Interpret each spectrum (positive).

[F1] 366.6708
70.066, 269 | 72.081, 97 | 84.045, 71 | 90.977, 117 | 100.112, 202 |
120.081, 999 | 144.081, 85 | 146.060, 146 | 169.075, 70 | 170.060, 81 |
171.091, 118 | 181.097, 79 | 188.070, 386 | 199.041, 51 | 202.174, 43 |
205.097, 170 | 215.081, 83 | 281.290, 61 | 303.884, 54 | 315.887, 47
Low-mass fragments fit 144.081 C10H10N+, 120.081 C8H10N+, 100.112 C6H14N+, 84.045 C4H6NO+, 72.081 C4H10N+, 70.066 C4H8N+. Often a marker: 120.081 (phenylalanine immonium), 70.066 (proline immonium); isomers are possible. RT = 115 s

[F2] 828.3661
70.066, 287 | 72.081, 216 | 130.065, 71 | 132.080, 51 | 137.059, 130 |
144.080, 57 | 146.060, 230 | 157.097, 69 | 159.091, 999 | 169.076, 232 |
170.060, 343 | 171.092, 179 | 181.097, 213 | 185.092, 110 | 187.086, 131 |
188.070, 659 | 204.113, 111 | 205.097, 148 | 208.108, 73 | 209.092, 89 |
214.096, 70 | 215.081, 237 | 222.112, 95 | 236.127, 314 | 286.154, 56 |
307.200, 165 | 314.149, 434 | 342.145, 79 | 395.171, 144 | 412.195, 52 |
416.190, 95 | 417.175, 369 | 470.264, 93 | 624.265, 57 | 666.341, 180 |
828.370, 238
Low-mass fragments fit 171.092 C11H11N2+, 159.091 C10H11N2+, 130.065 C9H8N+, 72.081 C4H10N+, 70.066 C4H8N+. Often a marker: 159.091 (tryptophan immonium), 70.066 (proline immonium); isomers are possible. RT = 111 s

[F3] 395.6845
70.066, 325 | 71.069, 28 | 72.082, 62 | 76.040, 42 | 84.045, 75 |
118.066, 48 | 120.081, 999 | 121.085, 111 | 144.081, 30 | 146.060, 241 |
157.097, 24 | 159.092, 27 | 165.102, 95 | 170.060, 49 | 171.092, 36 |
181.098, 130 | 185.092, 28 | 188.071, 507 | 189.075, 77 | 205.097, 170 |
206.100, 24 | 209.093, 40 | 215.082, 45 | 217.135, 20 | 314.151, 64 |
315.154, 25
Low-mass fragments fit 120.081 C8H10N+, 84.045 C4H6NO+, 72.082 C4H10N+, 70.066 C4H8N+. Often a marker: 120.081 (phenylalanine immonium), 70.066 (proline immonium); isomers are possible. RT = 107 s

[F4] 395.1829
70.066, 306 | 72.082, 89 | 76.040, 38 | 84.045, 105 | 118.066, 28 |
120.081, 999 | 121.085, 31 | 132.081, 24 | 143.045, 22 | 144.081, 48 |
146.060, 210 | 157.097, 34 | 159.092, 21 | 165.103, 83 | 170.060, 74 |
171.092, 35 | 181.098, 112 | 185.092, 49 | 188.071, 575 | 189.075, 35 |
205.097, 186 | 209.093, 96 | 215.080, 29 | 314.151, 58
Formula candidates: C19H27N2O7+, score 0.08. Low-mass fragments fit 120.081 C8H10N+, 84.045 C4H6NO+, 72.082 C4H10N+, 70.066 C4H8N+. Often a marker: 120.081 (phenylalanine immonium), 70.066 (proline immonium); isomers are possible. RT = 106 s

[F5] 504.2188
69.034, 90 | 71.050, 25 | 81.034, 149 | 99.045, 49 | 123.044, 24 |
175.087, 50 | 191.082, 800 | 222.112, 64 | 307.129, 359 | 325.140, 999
Ion formula probably C21H34N3O11+. Another ion of the same compound would help confirm this. RT = 64 s.
Assigned peaks: 69.034: C4H5O+ | 81.034: C5H5O+ | 99.045: C5H7O2+ | 175.087: C10H11N2O+ | 191.082: C10H11N2O2+ | 222.112: C12H16NO3+ | 307.129: C15H19N2O5+ | 325.140: C15H21N2O6+

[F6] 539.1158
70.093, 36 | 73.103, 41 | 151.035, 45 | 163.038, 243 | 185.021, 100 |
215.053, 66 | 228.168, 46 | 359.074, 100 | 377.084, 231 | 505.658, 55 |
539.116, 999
[M+Na]+ of C25H24O12; a weak lead is Isochlorogenic acid A, O=C(C=Cc1ccc(O)c(O)c1)OC1CC(O)(C(=O)O)CC(OC(=O)C=Cc2ccc(O)c(O)c2)C1O or something close to it. A better scan would help confirm this. RT = 92 s.
Chance of each structure for C25H24O12 [M+Na]+: Cynarin, O=C(C=Cc1ccc(O)c(O)c1)OC1CC(OC(=O)C=Cc2ccc(O)c(O)c2)(C(=O)O)CC(O)C1O, p=0.12 | 3,4-di-O-caffeoylquinic acid, O=C(C=Cc1ccc(O)c(O)c1)OC1CC(O)(C(=O)O)CC(O)C1OC(=O)C=Cc1ccc(O)c(O)c1, p=0.09 | O=C(C=Cc1ccc(O)c(O)c1)OC1CC(O)(C(=O)O)CC(O)C1OC(=O)C=Cc1cc(O)cc(O)c1, p=0.09 | Isochlorogenic acid A, O=C(C=Cc1ccc(O)c(O)c1)OC1CC(O)(C(=O)O)CC(OC(=O)C=Cc2ccc(O)c(O)c2)C1O, p=0.08 | O=C(C=Cc1ccc(O)c(O)c1)OC1CC(O)(C(=O)O)CC(O)C1OC(=O)C=Cc1cccc(O)c1O, p=0.03 | something else, p=0.59
Assigned peaks: 163.038: C9H7O3+ | 185.021: C9H6NaO3+ | 215.053: C7H12NaO6+ | 359.074: C16H16NaO8+ | 377.084: C16H18NaO9+ | 539.116: precursor

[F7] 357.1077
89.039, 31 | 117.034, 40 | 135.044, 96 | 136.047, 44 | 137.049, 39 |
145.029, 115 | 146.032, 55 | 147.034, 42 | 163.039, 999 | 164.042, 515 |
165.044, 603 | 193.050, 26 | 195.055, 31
Ion formula probably C16H19O9+. The selected precursor is its M+2 isotope peak. RT = 55 s

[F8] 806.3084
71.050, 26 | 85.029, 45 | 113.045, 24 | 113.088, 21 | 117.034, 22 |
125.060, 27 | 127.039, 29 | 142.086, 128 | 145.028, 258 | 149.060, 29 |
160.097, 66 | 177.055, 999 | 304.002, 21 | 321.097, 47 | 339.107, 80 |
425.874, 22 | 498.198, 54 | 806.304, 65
Ion formula probably C35H52NO20+. RT = 58 s.
Assigned peaks: 85.029: C4H5O2+ | 142.086: C7H12NO2+ | 145.028: C9H5O2+ | 160.097: C7H14NO3+ | 177.055: C10H9O3+ | 321.097: C16H17O7+ | 339.107: C16H19O8+ | 498.198: C23H32NO11+ | 806.304: precursor

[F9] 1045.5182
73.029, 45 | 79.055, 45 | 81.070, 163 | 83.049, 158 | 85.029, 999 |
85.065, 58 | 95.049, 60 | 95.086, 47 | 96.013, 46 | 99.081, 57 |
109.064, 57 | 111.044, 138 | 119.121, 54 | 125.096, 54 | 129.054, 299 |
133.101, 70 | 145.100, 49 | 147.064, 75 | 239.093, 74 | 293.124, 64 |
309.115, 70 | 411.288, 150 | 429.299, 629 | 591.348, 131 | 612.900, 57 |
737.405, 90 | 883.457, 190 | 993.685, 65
Ion C51H81O22+, likely [M+H]+ of C51H80O22; structure open. Likely class: Steroids and steroid derivatives. RT = 111 s.
Assigned peaks: 73.029: C3H5O2+ | 79.055: C6H7+ | 81.070: C6H9+ | 83.049: C5H7O+ | 85.029: C4H5O2+ | 85.065: C5H9O+ | 95.049: C6H7O+ | 95.086: C7H11+ | 99.081: C6H11O+ | 111.044: C6H7O2+ | 125.096: C8H13O+ | 129.054: C6H9O3+ | 133.101: C10H13+ | 239.093: C12H15O5+ | 293.124: C12H21O8+ | 429.299: C27H41O4+ | 883.457: C41H71O20+

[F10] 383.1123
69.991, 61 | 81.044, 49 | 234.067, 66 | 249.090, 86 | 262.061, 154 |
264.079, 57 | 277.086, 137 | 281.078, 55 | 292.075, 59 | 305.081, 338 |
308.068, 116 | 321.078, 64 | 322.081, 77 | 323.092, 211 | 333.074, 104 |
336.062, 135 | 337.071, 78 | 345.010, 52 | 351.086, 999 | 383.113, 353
Ion formula probably C21H19O7+. RT = 114 s.
Assigned peaks: 277.086: C18H13O3+ | 305.081: C19H13O4+ | 308.068: C18H12O5+• | 321.078: C19H13O5+ | 323.092: C19H15O5+ | 336.062: C19H12O6+• | 337.071: C19H13O6+ | 351.086: C20H15O6+ | 383.113: precursor

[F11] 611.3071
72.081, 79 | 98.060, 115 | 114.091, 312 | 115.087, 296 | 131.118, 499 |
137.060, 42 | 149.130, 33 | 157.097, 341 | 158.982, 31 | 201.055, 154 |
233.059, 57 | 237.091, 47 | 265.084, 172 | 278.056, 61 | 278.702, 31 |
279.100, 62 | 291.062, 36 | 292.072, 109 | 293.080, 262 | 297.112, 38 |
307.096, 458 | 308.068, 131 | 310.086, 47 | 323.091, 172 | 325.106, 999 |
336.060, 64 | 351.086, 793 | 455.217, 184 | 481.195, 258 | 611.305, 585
Low-mass fragments fit 115.087 C5H11N2O+, 98.060 C5H8NO+, 72.081 C4H10N+. RT = 109 s

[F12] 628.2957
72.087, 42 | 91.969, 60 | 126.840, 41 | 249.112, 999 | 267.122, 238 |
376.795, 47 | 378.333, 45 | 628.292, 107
Ion C30H46NO13+, likely [M+NH4]+ of C30H42O13; structure open. A better scan would help confirm this. RT = 81 s.
Assigned peaks: 249.112: C14H17O4+ | 628.292: precursor

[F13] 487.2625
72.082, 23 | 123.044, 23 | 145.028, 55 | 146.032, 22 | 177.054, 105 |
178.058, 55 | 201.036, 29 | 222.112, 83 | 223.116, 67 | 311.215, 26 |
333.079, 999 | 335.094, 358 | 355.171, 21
Ion formula probably C26H36N3O6+. The selected precursor is its M+1 isotope peak. RT = 81 s

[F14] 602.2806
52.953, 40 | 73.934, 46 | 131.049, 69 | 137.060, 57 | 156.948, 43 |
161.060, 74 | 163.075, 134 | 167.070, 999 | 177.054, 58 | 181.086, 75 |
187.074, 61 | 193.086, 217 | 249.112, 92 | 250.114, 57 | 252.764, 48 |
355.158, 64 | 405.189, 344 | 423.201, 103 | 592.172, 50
[M+NH4]+ of C28H40O13; a weak lead is COc1cc(CC(CO)C(COC2OC(CO)C(O)C(O)C2O)Cc2cc(OC)c(O)c(OC)c2)cc(OC)c1O or something close to it. Likely class: Lignan glycosides. RT = 88 s.
Chance of each structure for C28H40O13 [M+NH4]+: COc1cc(CC(CO)C(COC2OC(CO)C(O)C(O)C2O)Cc2cc(OC)c(O)c(OC)c2)cc(OC)c1O, p=0.23 | COCC(Cc1cc(OC)c(O)c(OC)c1)C(COC1OC(CO)C(O)C(O)C1O)Cc1cc(O)c(O)c(OC)c1, p=0.04 | COc1cc(CC(CO)C(CO)Cc2cc(OC)c(OC3OC(CO)C(O)C(O)C3O)c(OC)c2)cc(OC)c1O, p=0.03 | something else, p=0.70
Assigned peaks: 131.049: C9H7O+ | 137.060: C8H9O2+ | 161.060: C10H9O2+ | 163.075: C10H11O2+ | 167.070: C9H11O3+ | 177.054: C10H9O3+ | 181.086: C10H13O3+ | 193.086: C11H13O3+ | 249.112: C14H17O4+ | 423.201: C22H31O8+

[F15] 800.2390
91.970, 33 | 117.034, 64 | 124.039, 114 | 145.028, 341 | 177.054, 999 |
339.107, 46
Ion formula probably C38H42NO18+. RT = 96 s.
Assigned peaks: 117.034: C8H5O+ | 124.039: C6H6NO2+ | 145.028: C9H5O2+ | 177.054: C10H9O3+ | 339.107: C16H19O8+

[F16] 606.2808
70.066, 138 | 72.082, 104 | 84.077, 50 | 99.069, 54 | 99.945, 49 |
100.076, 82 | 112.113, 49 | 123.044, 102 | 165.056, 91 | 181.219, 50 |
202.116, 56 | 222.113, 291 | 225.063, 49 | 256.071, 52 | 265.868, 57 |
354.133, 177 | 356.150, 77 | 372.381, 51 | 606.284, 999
Low-mass fragments fit 123.044 C7H7O2+, 112.113 C7H14N+, 100.076 C5H10NO+, 72.082 C4H10N+, 70.066 C4H8N+. Often a marker: 70.066 (proline immonium); isomers are possible. RT = 86 s

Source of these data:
Species: Solanum tuberosum
MS platform: Orbitrap
Study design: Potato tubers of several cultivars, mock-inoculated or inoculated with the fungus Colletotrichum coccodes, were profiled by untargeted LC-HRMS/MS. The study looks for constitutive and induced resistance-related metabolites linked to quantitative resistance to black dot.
Sample: material: tuber skin (periderm); extract: methanol with 1% acetic acid
Keywords: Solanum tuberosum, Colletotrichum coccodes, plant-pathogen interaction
